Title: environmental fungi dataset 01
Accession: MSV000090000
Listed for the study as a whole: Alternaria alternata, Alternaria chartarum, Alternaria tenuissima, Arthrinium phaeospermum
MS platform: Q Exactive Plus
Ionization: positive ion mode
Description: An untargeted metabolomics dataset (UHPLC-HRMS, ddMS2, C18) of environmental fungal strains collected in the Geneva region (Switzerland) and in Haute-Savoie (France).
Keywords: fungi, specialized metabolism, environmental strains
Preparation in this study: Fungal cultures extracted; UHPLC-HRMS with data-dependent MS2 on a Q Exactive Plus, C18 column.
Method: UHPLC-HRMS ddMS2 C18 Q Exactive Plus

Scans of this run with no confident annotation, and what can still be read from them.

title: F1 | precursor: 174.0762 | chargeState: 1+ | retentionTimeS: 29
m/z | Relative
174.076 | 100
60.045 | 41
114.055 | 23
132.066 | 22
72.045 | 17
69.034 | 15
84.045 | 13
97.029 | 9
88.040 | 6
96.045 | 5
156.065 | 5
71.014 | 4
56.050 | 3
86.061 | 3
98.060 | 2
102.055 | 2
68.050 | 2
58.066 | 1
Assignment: Low-mass fragments fit 156.065 C7H10NO3+, 132.066 C5H10NO3+, 114.055 C5H8NO2+, 98.060 C5H8NO+, 97.029 C5H5O2+, 96.045 C5H6NO+, 88.040 C3H6NO2+, 84.045 C4H6NO+. Commonly read as 84.045 (glutamate or glutamine fragment), though other structures fit. Formula: undetermined. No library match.

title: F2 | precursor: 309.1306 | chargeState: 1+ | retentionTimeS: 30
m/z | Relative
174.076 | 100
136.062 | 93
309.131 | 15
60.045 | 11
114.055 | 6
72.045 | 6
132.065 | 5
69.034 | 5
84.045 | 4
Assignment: Low-mass fragments fit 174.076 C7H12NO4+, 136.062 C5H6N5+, 114.055 C5H8NO2+. Commonly read as 136.062 (protonated adenine), though other structures fit. Formula: undetermined. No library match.

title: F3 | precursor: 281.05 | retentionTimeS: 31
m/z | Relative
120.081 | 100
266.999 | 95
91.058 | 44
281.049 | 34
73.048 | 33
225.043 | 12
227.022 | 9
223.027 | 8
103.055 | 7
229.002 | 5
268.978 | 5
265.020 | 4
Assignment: Reads as siloxane background ion.

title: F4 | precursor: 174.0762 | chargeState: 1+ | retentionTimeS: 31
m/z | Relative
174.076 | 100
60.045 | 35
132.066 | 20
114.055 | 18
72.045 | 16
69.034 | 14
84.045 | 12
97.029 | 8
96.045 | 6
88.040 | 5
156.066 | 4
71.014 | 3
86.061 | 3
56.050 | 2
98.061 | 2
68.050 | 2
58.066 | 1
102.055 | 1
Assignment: Low-mass fragments fit 156.066 C7H10NO3+, 132.066 C5H10NO3+, 114.055 C5H8NO2+, 97.029 C5H5O2+, 96.045 C5H6NO+, 88.040 C3H6NO2+, 86.061 C4H8NO+. Formula: undetermined. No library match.

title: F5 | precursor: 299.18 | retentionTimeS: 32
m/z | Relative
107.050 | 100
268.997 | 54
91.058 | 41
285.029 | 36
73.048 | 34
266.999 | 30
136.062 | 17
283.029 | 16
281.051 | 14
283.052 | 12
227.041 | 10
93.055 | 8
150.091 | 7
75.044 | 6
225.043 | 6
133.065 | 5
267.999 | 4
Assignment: Low-mass fragments fit 150.091 C9H12NO+, 107.050 C7H7O+, 93.055 C3H9O3+, 75.044 C3H7O2+. Formula: undetermined. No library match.

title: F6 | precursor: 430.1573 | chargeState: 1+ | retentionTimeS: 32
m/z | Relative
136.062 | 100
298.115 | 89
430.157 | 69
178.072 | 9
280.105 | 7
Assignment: Low-mass fragments fit 136.062 C5H6N5+. Commonly read as 136.062 (protonated adenine), though other structures fit. Formula: undetermined. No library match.

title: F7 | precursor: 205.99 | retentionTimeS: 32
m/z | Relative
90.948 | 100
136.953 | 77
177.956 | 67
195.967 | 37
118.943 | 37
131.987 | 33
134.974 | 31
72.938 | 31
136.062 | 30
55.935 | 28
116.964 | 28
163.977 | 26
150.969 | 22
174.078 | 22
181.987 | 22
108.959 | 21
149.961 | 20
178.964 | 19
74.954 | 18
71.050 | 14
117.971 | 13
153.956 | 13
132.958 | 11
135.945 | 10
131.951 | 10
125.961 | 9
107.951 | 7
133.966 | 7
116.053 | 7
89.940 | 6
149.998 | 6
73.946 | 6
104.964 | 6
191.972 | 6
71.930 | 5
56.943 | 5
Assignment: Reads as inorganic or metal-containing ion.

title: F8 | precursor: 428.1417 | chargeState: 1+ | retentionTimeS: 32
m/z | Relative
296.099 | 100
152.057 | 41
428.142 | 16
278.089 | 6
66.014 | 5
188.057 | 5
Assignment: Formula: undetermined. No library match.
